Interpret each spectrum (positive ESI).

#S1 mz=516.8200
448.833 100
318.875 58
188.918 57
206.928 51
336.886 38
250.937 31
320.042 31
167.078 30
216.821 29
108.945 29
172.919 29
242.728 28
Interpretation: Likely inorganic or metal-containing ion. RT 840 s. Collision energy 35.

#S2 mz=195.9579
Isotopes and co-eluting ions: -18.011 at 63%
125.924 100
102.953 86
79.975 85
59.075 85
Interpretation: Likely inorganic or metal-containing ion. RT 851 s. Collision energy 35.

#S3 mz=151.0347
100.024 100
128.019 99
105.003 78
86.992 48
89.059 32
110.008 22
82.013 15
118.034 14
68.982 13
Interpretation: Reads as magnesium adduct ion (MgC5H7N2O2+). The spectrum may be mixed. RT 853 s. Collision energy 35.

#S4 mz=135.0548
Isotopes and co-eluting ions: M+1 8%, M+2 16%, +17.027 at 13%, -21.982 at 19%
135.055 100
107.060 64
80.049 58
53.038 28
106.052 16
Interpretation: Ion C7H7N2O+, likely [M+H]+ of C7H6N2O; structure open. RT 854 s. Collision energy 35.
Peak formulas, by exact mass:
  135.055 C7H7N2O+ (precursor)
  107.060 C6H7N2+ (loss of CO)
  106.052 C6H6N2+•
  80.049 C5H6N+ (loss of C2HNO)
  53.038 C4H5+ (loss of C3H2N2O)

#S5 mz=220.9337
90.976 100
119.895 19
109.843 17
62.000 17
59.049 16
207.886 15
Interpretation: Likely inorganic or metal-containing ion. RT 854 s. Collision energy 35.

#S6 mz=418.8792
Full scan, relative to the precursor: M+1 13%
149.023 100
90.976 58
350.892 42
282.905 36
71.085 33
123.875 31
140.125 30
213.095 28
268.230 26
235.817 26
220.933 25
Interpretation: Likely inorganic or metal-containing ion. This scan alone may not settle the call. RT 856 s. Collision energy 35.

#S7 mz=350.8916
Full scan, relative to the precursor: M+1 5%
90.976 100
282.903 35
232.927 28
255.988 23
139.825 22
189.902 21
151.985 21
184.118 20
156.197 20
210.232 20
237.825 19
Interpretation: Likely inorganic or metal-containing ion. RT 857 s. Collision energy 35.

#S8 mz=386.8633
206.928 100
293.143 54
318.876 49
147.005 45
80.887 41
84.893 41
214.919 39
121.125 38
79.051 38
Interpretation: Likely inorganic or metal-containing ion. This scan alone may not settle the call. RT 857 s. Collision energy 35.

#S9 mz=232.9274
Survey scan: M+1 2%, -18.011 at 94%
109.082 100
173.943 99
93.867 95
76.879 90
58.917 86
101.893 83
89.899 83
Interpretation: Likely inorganic or metal-containing ion. RT 859 s. Collision energy 35.

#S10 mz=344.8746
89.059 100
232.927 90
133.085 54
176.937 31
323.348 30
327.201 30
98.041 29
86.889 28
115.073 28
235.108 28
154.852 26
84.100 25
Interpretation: Likely inorganic or metal-containing ion. This scan alone may not settle the call. The spectrum may be mixed. RT 862 s. Collision energy 35.

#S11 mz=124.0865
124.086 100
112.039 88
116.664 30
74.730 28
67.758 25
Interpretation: Ion formula C6H10N3+; adduct and structure open. This scan alone may not settle the call. Some main peaks are unassigned, so the spectrum may be mixed. The spectrum may be mixed. RT 865 s. Collision energy 35.

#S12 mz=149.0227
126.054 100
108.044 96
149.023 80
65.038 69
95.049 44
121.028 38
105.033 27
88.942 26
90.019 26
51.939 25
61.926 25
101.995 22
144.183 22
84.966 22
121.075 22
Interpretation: Tentative composition C8H5O3+. This scan alone may not settle the call. Some main peaks are unassigned, so the spectrum may be mixed. The spectrum may be mixed. RT 866 s. Collision energy 35.

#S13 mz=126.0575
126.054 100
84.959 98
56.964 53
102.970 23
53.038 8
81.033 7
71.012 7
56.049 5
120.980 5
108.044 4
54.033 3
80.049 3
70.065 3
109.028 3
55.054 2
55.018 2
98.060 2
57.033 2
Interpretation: Unassigned. The spectrum may be mixed. RT 866 s. Collision energy 35.

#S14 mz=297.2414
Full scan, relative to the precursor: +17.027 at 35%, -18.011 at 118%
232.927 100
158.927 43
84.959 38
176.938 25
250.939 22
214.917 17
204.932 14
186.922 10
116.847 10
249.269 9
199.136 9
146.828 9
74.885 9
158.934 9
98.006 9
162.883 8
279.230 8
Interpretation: Likely inorganic or metal-containing ion. RT 866 s. Collision energy 35.

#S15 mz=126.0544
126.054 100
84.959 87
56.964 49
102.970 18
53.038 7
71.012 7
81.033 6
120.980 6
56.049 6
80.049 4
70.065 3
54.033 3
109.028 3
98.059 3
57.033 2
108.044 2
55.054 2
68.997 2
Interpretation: Ion formula C6H8NO2+; adduct and structure open. Some main peaks are unassigned, so the spectrum may be mixed. The spectrum may be mixed. RT 868 s. Collision energy 35.

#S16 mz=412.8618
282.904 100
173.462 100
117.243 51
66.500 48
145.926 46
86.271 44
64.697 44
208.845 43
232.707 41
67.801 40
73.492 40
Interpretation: Likely inorganic or metal-containing ion. This scan alone may not settle the call. RT 869 s. Collision energy 35.

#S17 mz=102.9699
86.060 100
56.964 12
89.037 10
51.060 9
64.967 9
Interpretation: Losses from the precursor: CH2O2 to 56.964. RT 871 s. Collision energy 35.

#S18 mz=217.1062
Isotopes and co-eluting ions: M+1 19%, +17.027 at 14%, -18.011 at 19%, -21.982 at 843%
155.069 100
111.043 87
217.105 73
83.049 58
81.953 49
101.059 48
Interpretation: [M+H]+ of C10H16O5, probably Lactone G (AA-DEG), O=C1CCCCC(=O)OCCOCCO1. RT 873 s. Collision energy 35.
Peak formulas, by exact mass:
  217.105 C10H17O5+ (precursor)
  155.069 C8H11O3+ (loss of C2H6O2)
  111.043 C6H7O2+ (loss of C4H10O3)
  101.059 C5H9O2+ (loss of C5H8O3)
  83.049 C5H7O+ (loss of C5H10O4)
Structure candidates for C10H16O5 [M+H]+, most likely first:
  Lactone G (AA-DEG), O=C1CCCCC(=O)OCCOCCO1: 78%
  none of these: 22%

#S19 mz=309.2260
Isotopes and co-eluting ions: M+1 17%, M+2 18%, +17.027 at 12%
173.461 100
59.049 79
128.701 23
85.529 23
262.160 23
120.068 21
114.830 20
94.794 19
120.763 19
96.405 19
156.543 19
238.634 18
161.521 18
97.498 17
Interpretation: Tentative composition C15H33O6+. Some main peaks are unassigned, so the spectrum may be mixed. RT 874 s. Collision energy 35.

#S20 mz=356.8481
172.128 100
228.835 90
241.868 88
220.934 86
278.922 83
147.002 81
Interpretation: Likely inorganic or metal-containing ion. RT 875 s. Collision energy 35.

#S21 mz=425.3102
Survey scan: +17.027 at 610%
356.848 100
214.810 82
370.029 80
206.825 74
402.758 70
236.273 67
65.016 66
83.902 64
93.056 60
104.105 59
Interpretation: Tentative composition C21H45O8+. This scan alone may not settle the call. Some main peaks are unassigned, so the spectrum may be mixed. RT 876 s. Collision energy 35.

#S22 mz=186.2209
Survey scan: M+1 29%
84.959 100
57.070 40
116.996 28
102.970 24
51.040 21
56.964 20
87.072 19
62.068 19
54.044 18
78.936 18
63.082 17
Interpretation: Tentative composition C12H28N+. Some main peaks are unassigned, so the spectrum may be mixed. RT 877 s. Collision energy 35.

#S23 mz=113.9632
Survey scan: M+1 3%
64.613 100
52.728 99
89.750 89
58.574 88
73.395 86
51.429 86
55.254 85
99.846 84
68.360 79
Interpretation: Reads as iron adduct ion (FeC2H4NO+). This scan alone may not settle the call. RT 877 s. Collision energy 35.

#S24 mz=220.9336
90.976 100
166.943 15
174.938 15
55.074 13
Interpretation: Likely inorganic or metal-containing ion. RT 878 s. Collision energy 35.

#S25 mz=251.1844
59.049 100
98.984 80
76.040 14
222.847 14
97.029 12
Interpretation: Ion formula C12H27O5+; adduct and structure open. This scan alone may not settle the call. The spectrum may be mixed. RT 880 s. Collision energy 35.

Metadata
Sample origin: Homo sapiens
MS platform: Obitrap ID-X Tribrid
Material: tibial bone
Decomposition stage: Fresh
Method: HILIC, positive ESI, metabolomics
Time: 2-10 days (fresh, pre-placement)
Clinical group: deceased body donor
Dataset: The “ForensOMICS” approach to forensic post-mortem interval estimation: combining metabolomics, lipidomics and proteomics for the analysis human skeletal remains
